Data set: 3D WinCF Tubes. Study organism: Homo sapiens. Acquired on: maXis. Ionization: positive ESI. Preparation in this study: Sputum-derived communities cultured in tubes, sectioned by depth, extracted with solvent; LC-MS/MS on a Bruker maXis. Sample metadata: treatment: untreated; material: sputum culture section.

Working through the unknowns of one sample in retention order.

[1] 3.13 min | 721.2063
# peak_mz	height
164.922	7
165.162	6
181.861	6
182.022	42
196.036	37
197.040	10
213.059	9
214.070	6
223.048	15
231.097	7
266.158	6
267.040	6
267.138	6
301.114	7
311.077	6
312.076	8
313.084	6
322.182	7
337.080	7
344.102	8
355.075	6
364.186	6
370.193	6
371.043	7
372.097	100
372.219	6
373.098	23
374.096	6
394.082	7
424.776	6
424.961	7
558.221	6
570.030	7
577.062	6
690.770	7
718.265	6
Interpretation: Best ion formula, uncertain: C32H38N6NaO8S2+.

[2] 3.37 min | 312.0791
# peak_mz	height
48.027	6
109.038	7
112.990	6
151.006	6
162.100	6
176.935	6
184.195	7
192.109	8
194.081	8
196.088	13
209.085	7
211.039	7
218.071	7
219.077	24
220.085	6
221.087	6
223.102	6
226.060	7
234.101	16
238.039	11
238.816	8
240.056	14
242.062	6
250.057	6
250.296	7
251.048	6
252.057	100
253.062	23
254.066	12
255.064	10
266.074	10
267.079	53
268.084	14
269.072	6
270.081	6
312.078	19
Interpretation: Precursor loses CH2O2 to 266.074, C2H4O2 to 252.057.

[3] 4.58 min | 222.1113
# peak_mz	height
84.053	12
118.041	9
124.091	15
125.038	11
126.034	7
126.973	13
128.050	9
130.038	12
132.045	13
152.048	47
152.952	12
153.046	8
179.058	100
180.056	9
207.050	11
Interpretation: Candidate ion formulas, none certain: C12H16NO3+, score 0.51. The first would be C12H15NO3 as [M+H]+. Assuming C12H16NO3+: assigned ions: 152.048 C11H6N+, 132.045 C8H6NO+, 128.050 C9H6N+.

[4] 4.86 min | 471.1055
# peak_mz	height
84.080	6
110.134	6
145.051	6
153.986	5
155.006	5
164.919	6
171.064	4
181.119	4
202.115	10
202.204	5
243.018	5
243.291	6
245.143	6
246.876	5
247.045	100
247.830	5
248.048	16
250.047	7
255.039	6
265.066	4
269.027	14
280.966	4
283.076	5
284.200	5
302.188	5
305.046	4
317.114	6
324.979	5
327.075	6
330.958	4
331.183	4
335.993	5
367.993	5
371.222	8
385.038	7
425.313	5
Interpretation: Tentatively phenazine-1-carboxylic acid, O=C(O)c1cccc2nc3ccccc3nc12 or a related isomer (C13H8N2O2, [2M+Na]+). Another ion of the same compound would help confirm this.
Fragment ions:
  145.051 C7H5N4+
  155.006 C3H4N2NaO4+
  269.027 C10H6N4NaO4+
  283.076 C20H11O2+ (loss of C6H5N4NaO2)

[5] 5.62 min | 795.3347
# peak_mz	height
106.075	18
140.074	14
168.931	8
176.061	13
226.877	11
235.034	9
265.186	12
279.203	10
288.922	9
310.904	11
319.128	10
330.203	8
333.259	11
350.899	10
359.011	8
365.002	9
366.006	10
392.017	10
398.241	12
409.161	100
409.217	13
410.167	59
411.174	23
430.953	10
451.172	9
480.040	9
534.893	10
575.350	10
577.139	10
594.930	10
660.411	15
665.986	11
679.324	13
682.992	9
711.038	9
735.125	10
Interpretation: Best ion formula, uncertain: C44H52NaO12+. Another ion of the same compound would help confirm this.
Fragment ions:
  235.034 C13H8NaO3+
  319.128 C19H20NaO3+
  333.259 C25H33+

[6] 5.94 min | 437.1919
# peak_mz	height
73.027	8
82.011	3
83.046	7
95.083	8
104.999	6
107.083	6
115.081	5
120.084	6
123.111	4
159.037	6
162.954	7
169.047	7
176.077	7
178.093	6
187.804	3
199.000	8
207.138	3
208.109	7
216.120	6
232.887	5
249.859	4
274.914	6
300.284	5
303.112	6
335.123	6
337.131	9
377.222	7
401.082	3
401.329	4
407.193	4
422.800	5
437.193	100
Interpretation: Best ion formula, uncertain: C24H30NaO6+. A better scan would help confirm this.

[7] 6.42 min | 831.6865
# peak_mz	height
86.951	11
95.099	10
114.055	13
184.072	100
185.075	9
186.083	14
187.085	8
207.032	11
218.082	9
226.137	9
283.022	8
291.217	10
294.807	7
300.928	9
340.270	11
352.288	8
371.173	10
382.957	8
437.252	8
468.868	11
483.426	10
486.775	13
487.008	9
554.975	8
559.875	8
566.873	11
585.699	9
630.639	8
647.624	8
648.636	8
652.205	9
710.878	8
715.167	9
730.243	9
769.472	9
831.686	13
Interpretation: Best ion formula, uncertain: C47H96N2O7P+.
Fragment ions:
  114.055 C5H8NO2+
  184.072 C5H15NO4P+
  218.082 C12H12NO3+
  831.686 C47H96N2O7P+ (precursor)

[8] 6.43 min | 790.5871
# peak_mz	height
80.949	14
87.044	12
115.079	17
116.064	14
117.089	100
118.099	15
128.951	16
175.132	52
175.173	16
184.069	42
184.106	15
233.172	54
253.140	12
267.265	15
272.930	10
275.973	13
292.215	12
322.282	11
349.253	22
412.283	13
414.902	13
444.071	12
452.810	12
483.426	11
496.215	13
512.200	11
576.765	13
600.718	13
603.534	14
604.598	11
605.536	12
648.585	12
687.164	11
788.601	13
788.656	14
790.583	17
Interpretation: Best ion formula, uncertain: C39H84NO14+. The call may need more than this one scan. Much of the strong signal is not assigned to this ion.
